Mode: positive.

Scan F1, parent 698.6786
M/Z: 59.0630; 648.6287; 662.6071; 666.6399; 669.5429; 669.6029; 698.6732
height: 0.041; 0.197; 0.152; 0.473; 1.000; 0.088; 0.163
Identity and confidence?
Likely inorganic or metal-containing ion. Confidence 0.80. RT = 8.3 min

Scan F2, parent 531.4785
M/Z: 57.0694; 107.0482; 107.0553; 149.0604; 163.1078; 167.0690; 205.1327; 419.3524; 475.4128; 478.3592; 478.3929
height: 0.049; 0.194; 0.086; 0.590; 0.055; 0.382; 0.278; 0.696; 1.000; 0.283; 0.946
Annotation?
Tentatively Irganox 1076, CCCCCCCCCCCCCCCCCCOC(=O)CCc1cc(C(C)(C)C)c(O)c(C(C)(C)C)c1 or a related isomer (C35H62O3, [M+H]+). Likely class: Fatty Acyls. Confidence 0.50. RT = 8.2 min.
Annotated peaks: 57.0694 C4H9+; 107.0482 C7H7O+; 149.0604 C9H9O2+; 167.0690 C9H11O3+; 419.3524 C27H47O3+ loss of C8H16; 475.4128 C31H55O3+ loss of C4H8
Structure candidates for C35H62O3 [M+H]+, most likely first: Irganox 1076, CCCCCCCCCCCCCCCCCCOC(=O)CCc1cc(C(C)(C)C)c(O)c(C(C)(C)C)c1 50%; octadecyl 3-(2,3-ditert-butyl-4-hydroxyphenyl)propanoate, CCCCCCCCCCCCCCCCCCOC(=O)CCc1ccc(O)c(C(C)(C)C)c1C(C)(C)C 7%; octadecyl 3-(2,6-ditert-butyl-4-hydroxyphenyl)propanoate, CCCCCCCCCCCCCCCCCCOC(=O)CCc1c(C(C)(C)C)cc(O)cc1C(C)(C)C 6%; CCCCCCCCCCCCCCCC(CC)OC(=O)CCc1cc(C(C)(C)C)c(O)c(C(C)(C)C)c1 5%; CC(C)CCCCCCCCCCCCCCCOC(=O)CCc1cc(C(C)(C)C)c(O)c(C(C)(C)C)c1 4%; not listed 28%

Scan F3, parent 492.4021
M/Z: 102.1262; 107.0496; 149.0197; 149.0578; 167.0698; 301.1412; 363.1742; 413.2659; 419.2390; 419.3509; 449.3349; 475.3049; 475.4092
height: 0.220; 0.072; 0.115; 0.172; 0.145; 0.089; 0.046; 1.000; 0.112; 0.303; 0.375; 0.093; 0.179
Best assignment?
Tentative composition C30H54NO4+. A better scan would help confirm this. Much of the strong signal is not assigned to this ion. RT = 8.3 min

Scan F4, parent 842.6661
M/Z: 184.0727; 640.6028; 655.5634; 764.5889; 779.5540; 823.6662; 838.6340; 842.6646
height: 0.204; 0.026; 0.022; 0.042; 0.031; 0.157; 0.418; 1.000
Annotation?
Tentative composition C48H93NO8P+. RT = 8.2 min

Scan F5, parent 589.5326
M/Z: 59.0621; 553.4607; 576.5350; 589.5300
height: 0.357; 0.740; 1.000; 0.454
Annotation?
Ion formula C37H69N2O3+; adduct and structure open. Another ion of the same compound would help confirm this. Much of the strong signal is not assigned to this ion. RT = 8.2 min

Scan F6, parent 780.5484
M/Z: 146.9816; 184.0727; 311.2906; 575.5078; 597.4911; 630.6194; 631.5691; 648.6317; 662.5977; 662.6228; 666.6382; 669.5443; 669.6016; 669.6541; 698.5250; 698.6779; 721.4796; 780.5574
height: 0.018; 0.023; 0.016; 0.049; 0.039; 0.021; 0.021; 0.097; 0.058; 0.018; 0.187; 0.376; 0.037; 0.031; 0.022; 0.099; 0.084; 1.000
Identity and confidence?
A weak lead: PC 34:2, C42H80NO8P, [M+Na]+. A better scan would help confirm this. Confidence 0.51. RT = 8.3 min.
Annotated peaks: 146.9816 C2H5NaO4P+; 721.4796 C39H71NaO8P+ loss of C3H9N; 780.5574 precursor

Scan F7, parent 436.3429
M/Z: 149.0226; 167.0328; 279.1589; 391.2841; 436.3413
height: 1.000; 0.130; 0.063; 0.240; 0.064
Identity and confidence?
Likely formula C26H42O4 ([M+NH4]+, ion C26H46NO4+). Likely class: Benzene and substituted derivatives. A better scan would help confirm this. Confidence 0.88. RT = 8.1 min.
Annotated peaks: 149.0226 C8H5O3+; 167.0328 C8H7O4+; 279.1589 C16H23O4+ loss of C10H23N; 391.2841 C24H39O4+ loss of C2H7N; 436.3413 precursor

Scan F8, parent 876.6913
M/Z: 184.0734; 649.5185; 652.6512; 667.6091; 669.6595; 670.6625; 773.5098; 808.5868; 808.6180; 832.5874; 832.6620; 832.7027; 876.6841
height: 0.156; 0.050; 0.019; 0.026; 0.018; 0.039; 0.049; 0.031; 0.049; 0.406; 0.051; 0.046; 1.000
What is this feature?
Tentative composition C52H95NO7P+. A better scan would help confirm this. RT = 8.2 min

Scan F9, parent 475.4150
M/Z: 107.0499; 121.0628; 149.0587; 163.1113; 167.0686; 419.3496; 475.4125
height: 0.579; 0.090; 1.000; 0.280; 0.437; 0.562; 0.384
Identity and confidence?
Tentatively octadecyl 3-(3-tert-butyl-4-hydroxyphenyl)propanoate, CCCCCCCCCCCCCCCCCCOC(=O)CCc1ccc(O)c(C(C)(C)C)c1 or a related isomer (C31H54O3, [M+H]+). Likely class: Fatty Acyls. Confidence 0.58. RT = 8.2 min.
Annotated peaks: 107.0499 C7H7O+; 149.0587 C9H9O2+; 163.1113 C11H15O+; 419.3496 C27H47O3+ loss of C4H8; 475.4125 precursor
Structure candidates for C31H54O3 [M+H]+, most likely first: octadecyl 3-(3-tert-butyl-4-hydroxyphenyl)propanoate, CCCCCCCCCCCCCCCCCCOC(=O)CCc1ccc(O)c(C(C)(C)C)c1 58%; tetradecyl 3-(3,5-ditert-butyl-4-hydroxyphenyl)propanoate, CCCCCCCCCCCCCCOC(=O)CCc1cc(C(C)(C)C)c(O)c(C(C)(C)C)c1 6%; octadecan-2-yl 3-(3-tert-butyl-4-hydroxyphenyl)propanoate, CCCCCCCCCCCCCCCCC(C)OC(=O)CCc1ccc(O)c(C(C)(C)C)c1 4%; octadecyl 3-(2-tert-butyl-4-hydroxyphenyl)propanoate, CCCCCCCCCCCCCCCCCCOC(=O)CCc1ccc(O)cc1C(C)(C)C 4%; not listed 28%

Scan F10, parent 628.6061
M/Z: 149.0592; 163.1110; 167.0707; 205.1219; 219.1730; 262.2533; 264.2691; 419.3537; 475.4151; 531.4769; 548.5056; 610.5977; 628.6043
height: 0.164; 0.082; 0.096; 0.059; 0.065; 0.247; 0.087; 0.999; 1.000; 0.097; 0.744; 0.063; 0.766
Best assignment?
Ion formula C42H78NO2+; adduct and structure open. Another ion of the same compound would help confirm this. Much of the strong signal is not assigned to this ion. RT = 8.2 min

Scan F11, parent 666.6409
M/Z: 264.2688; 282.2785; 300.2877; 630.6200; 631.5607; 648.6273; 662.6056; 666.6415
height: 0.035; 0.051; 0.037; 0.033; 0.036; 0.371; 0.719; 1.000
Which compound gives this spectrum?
Ion formula C42H84NO4+; adduct and structure open. RT = 8.3 min

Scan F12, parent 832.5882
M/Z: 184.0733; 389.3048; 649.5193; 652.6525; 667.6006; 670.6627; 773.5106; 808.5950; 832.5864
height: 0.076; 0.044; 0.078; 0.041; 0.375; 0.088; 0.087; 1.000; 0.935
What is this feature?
Tentative composition C46H84NNaO8P+. RT = 8.2 min

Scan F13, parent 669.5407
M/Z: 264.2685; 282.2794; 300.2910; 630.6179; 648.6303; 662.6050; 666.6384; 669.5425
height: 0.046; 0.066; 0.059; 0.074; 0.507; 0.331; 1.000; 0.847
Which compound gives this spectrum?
Ion formula C41H74NaO5+; adduct and structure open. Another ion of the same compound would help confirm this. Much of the strong signal is not assigned to this ion. RT = 8.3 min

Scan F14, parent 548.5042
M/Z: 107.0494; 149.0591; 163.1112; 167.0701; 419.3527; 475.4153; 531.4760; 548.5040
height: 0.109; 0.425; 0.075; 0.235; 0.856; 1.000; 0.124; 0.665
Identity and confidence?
[M+NH4]+ of C35H62O3; probably Irganox 1076, CCCCCCCCCCCCCCCCCCOC(=O)CCc1cc(C(C)(C)C)c(O)c(C(C)(C)C)c1 or a near isomer. Likely class: Fatty Acyls. Confidence 0.77. RT = 8.2 min.
Annotated peaks: 107.0494 C7H7O+; 149.0591 C9H9O2+; 163.1112 C11H15O+; 167.0701 C9H11O3+; 419.3527 C27H47O3+ loss of C8H19N; 475.4153 C31H55O3+ loss of C4H11N; 531.4760 C35H63O3+ loss of NH3; 548.5040 precursor
Structure candidates for C35H62O3 [M+NH4]+, most likely first: Irganox 1076, CCCCCCCCCCCCCCCCCCOC(=O)CCc1cc(C(C)(C)C)c(O)c(C(C)(C)C)c1 77%; octadecyl 3-(2,3-ditert-butyl-4-hydroxyphenyl)propanoate, CCCCCCCCCCCCCCCCCCOC(=O)CCc1ccc(O)c(C(C)(C)C)c1C(C)(C)C 3%; not listed 20%

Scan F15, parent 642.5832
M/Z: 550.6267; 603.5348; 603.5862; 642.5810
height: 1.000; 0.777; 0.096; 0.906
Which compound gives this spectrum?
Tentative composition C40H77NNaO3+. A better scan would help confirm this. RT = 8.1 min

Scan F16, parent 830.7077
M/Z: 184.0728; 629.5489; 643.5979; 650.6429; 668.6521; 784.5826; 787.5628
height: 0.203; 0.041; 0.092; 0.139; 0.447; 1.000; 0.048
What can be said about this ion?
Tentative composition C48H96NO9+. RT = 8.2 min

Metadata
Sample origin: Mus musculus
This injection: treatment: maternal Mediterranean high-fat diet, no BPA; time: 10 months; material: plasma
Study: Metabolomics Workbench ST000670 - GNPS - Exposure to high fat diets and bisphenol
Keywords: Metabolomics Workbench, ST000670, MS analysis
